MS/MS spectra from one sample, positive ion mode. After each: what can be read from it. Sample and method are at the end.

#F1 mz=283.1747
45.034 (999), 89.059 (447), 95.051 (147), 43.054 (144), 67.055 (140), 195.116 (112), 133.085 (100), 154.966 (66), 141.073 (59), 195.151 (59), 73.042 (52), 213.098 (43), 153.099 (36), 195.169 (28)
[M+H]+ of C12H26O7; best candidate, uncertain: Hexaethylene glycol, OCCOCCOCCOCCOCCOCCO. Class: Organooxygen compounds. RT 28.3 min.
Candidates for C12H26O7 [M+H]+, with the chance of each: Hexaethylene glycol, OCCOCCOCCOCCOCCOCCO, p=0.65 | other, p=0.35
Peak formulas, by exact mass: 43.054 = C3H7+ | 45.034 = C2H5O+ | 67.055 = C5H7+ | 89.059 = C4H9O2+ | 133.085 = C6H13O3+ | 213.098 = C7H17O7+ (C5H10 lost)

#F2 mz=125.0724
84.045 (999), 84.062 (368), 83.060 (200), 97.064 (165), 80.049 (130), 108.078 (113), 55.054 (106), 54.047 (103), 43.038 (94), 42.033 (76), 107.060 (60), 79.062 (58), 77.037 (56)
Small ions: 84.045 C4H6NO+, 83.060 C4H7N2+, 55.054 C4H7+. RT 29.1 min.

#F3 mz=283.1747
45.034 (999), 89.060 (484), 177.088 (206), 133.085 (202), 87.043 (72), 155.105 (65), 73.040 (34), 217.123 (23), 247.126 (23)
[M+H]+ of C12H26O7; best candidate, uncertain: Hexaethylene glycol, OCCOCCOCCOCCOCCOCCO. Class: Organooxygen compounds. RT 28.8 min.
Candidates for C12H26O7 [M+H]+, with the chance of each: Hexaethylene glycol, OCCOCCOCCOCCOCCOCCO, p=0.69 | other, p=0.31
Peak formulas, by exact mass: 45.034 = C2H5O+ | 87.043 = C4H7O2+ | 89.060 = C4H9O2+ | 133.085 = C6H13O3+

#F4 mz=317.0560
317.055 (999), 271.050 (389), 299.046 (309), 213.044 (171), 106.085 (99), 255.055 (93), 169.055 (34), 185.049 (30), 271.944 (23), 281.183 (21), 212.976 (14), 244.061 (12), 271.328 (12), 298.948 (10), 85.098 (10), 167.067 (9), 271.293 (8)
Tentative formulas, best first: C10H13N4O6S+ 0.24. Precursor loses H2O to 299.046, CH2O2 to 271.050. RT 29.0 min.

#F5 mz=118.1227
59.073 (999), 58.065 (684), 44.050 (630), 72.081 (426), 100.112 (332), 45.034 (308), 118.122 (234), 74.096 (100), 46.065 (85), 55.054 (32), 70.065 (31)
Likely N,N-Diethylethanolamine, CCN(CC)CCO (C6H15NO, [M+H]+). Class: Organonitrogen compounds. RT 28.7 min.
Candidates for C6H15NO [M+H]+, with the chance of each: N,N-Diethylethanolamine, CCN(CC)CCO, p=0.80 | other, p=0.20
Peak formulas, by exact mass: 44.050 = C2H6N+ (C4H10O lost) | 45.034 = C2H5O+ (C4H11N lost) | 46.065 = C2H8N+ (C4H8O lost) | 58.065 = C3H8N+ (C3H8O lost) | 72.081 = C4H10N+ (C2H6O lost) | 74.096 = C4H12N+ (C2H4O lost) | 100.112 = C6H14N+ (H2O lost) | 118.122 = C6H16NO+ precursor

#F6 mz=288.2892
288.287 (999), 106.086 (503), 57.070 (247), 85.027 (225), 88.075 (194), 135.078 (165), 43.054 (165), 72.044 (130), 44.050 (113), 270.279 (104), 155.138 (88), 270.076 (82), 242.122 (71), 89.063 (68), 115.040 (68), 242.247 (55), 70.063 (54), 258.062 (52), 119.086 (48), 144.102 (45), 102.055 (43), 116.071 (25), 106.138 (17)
Tentative composition C17H38NO2+. RT 29.2 min.
Candidates for C17H34O2 [M+NH4]+, with the chance of each: Methyl hexadecanoate, CCCCCCCCCCCCCCCC(=O)OC, p=0.08 | FA 17:0, CCCCCCCCCCCCCCCCC(=O)O, p=0.05 | other, p=0.87
Peak formulas, by exact mass: 43.054 = C3H7+ | 44.050 = C2H6N+ | 57.070 = C4H9+ | 72.044 = C3H6NO+ | 88.075 = C4H10NO+ | 106.086 = C4H12NO2+ | 242.247 = C15H32NO+ (C2H6O lost) | 270.279 = C17H36NO+ (H2O lost) | 288.287 = C17H38NO2+ precursor

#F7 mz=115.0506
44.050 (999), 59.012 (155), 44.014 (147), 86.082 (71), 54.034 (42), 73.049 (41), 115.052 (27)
Tentative composition C4H7N2O2+. RT 28.4 min.
Candidates for C4H6N2O2 [M+H]+, with the chance of each: Dioxy-creatinine, CN1CC(O)=NC1=O, p=0.11 | other, p=0.89
Peak formulas, by exact mass: 44.014 = CH2NO+ (C3H5NO lost) | 44.050 = C2H6N+ (C2HNO2 lost) | 54.034 = C3H4N+ (CH3NO2 lost) | 59.012 = C2H3O2+ (C2H4N2 lost)

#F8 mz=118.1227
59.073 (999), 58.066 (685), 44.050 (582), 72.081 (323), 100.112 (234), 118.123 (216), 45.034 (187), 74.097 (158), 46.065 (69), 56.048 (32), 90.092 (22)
Likely N,N-Diethylethanolamine, CCN(CC)CCO (C6H15NO, [M+H]+). RT 29.3 min.
Candidates for C6H15NO [M+H]+, with the chance of each: N,N-Diethylethanolamine, CCN(CC)CCO, p=0.80 | other, p=0.20
Peak formulas, by exact mass: 44.050 = C2H6N+ (C4H10O lost) | 45.034 = C2H5O+ (C4H11N lost) | 46.065 = C2H8N+ (C4H8O lost) | 58.066 = C3H8N+ (C3H8O lost) | 72.081 = C4H10N+ (C2H6O lost) | 74.097 = C4H12N+ (C2H4O lost) | 100.112 = C6H14N+ (H2O lost) | 118.123 = C6H16NO+ precursor

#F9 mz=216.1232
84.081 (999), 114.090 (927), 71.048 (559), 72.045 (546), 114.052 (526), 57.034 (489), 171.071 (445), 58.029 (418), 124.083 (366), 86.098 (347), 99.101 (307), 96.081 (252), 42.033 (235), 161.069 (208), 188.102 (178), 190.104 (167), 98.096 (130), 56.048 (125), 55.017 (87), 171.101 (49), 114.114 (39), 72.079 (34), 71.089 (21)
Tentative composition C10H18NO4+. RT 28.5 min.

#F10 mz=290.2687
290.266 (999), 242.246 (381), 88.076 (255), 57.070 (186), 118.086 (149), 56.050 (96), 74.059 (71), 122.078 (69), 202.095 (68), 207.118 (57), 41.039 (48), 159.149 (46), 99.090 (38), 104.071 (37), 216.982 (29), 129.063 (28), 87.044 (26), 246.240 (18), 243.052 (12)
Small ions: 118.086 C5H12NO2+, 104.071 C4H10NO2+, 88.076 C4H10NO+, 87.044 C4H7O2+, 57.070 C4H9+, 56.050 C3H6N+, 41.039 C3H5+. RT 28.6 min.

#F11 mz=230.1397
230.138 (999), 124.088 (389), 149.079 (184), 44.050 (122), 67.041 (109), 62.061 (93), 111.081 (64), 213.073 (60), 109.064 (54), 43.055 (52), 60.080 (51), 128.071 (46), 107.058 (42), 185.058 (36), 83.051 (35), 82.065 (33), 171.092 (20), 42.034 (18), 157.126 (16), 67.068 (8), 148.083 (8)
Composition C12H16N5+; not identified further. Class: Diazines. A better scan would help confirm this. RT 29.3 min.
Peak formulas, by exact mass: 42.034 = C2H4N+ | 44.050 = C2H6N+ | 60.080 = C3H10N+ | 82.065 = C5H8N+ | 124.088 = C6H10N3+ | 171.092 = C11H11N2+ (CH5N3 lost) | 230.138 = C12H16N5+ precursor

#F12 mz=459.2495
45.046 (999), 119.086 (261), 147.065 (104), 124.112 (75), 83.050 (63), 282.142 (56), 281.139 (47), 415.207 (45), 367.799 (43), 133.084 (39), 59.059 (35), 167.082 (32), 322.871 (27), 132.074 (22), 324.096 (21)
Small ions: 124.112 C8H14N+, 119.086 C9H11+. RT 28.6 min.

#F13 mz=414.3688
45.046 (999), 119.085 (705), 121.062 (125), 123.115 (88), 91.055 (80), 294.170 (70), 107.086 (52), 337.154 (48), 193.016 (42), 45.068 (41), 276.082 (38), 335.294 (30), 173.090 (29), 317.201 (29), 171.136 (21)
Tentative formulas, best first: C23H48N3O3+ 0.40. Small ions: 119.085 C9H11+, 107.086 C8H11+, 91.055 C7H7+. RT 29.2 min.

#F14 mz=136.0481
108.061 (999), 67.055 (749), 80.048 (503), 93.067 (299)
Tentative composition C4H7N3NaO+. Much of the strong signal is not assigned to this ion. RT 28.5 min.

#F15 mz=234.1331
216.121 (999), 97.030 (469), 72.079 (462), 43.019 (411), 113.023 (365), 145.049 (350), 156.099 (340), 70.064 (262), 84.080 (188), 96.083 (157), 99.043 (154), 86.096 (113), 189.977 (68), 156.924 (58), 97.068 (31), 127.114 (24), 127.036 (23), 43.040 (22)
Composition C10H20NO5+; not identified further. A better scan would help confirm this. RT 29.1 min.

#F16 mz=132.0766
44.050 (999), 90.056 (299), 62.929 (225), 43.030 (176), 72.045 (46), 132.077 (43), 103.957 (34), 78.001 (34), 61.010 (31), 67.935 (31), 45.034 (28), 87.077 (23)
Likely Creatine, CN(CC(=O)O)C(=N)N (C4H9N3O2, [M+H]+). Class: Carboxylic acids and derivatives. RT 28.8 min.
Candidates for C4H9N3O2 [M+H]+, with the chance of each: Creatine, CN(CC(=O)O)C(=N)N, p=0.88 | other, p=0.12
Peak formulas, by exact mass: 44.050 = C2H6N+ (C2H4N2O2 lost) | 72.045 = C3H6NO+ (CH4N2O lost) | 90.056 = C3H8NO2+ (CH2N2 lost) | 132.077 = C4H10N3O2+ precursor

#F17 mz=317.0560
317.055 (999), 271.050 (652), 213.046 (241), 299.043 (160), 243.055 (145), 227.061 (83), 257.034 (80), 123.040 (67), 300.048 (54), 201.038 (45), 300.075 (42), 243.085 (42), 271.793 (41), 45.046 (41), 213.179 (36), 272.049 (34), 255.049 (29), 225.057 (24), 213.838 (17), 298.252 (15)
Tentative formulas, best first: C10H13N4O6S+ 0.24. Precursor loses CH2O2 to 271.050, C2H4O2 to 257.034, C2H2O3 to 243.055. RT 28.5 min.

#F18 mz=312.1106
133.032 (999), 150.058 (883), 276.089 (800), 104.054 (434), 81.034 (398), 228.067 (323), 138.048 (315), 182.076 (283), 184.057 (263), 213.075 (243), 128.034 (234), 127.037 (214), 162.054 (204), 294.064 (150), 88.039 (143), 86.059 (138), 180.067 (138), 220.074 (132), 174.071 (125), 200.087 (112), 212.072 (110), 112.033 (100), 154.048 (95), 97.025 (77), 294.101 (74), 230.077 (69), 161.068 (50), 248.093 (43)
Tentative composition C11H22NO7S+. RT 28.8 min.
Candidates for C11H21NO7S [M+H]+, with the chance of each: CSCCC(NC1(CO)OC(CO)C(O)C1O)C(=O)O, p=0.12 | other, p=0.88
Peak formulas, by exact mass: 81.034 = C5H5O+ | 86.059 = C4H8NO+ | 88.039 = C3H6NO2+ | 128.034 = C5H6NO3+ | 133.032 = C5H9O2S+ | 150.058 = C5H12NO2S+ | 162.054 = C9H8NO2+ | 182.076 = C10H14OS+• | 213.075 = C10H13O5+ (CH9NO2S lost) | 276.089 = C11H18NO5S+ (2 H2O lost) | 294.101 = C11H20NO6S+ (H2O lost)

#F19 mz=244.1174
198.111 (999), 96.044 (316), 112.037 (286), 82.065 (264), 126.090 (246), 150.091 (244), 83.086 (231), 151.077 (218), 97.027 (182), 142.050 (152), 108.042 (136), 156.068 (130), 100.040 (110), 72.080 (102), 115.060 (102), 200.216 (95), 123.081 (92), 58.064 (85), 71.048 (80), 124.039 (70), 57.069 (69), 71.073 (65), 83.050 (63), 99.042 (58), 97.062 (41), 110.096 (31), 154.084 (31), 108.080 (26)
Ion C11H18NO5+, likely [M+H]+ of C11H17NO5; structure open. A better scan would help confirm this. RT 28.8 min.
Peak formulas, by exact mass: 57.069 = C4H9+ | 72.080 = C4H10N+ | 82.065 = C5H8N+ | 83.086 = C6H11+ | 96.044 = C5H6NO+ | 100.040 = C4H6NO2+ | 123.081 = C8H11O+ | 124.039 = C6H6NO2+ | 126.090 = C7H12NO+ | 142.050 = C6H8NO3+ | 150.091 = C9H12NO+ (C2H6O4 lost) | 198.111 = C10H16NO3+ (CH2O2 lost)

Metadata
Sample origin: Homo sapiens
Acquired on: 6545 Q-TOF LC/MS
Dose: 8 uL injection
Study: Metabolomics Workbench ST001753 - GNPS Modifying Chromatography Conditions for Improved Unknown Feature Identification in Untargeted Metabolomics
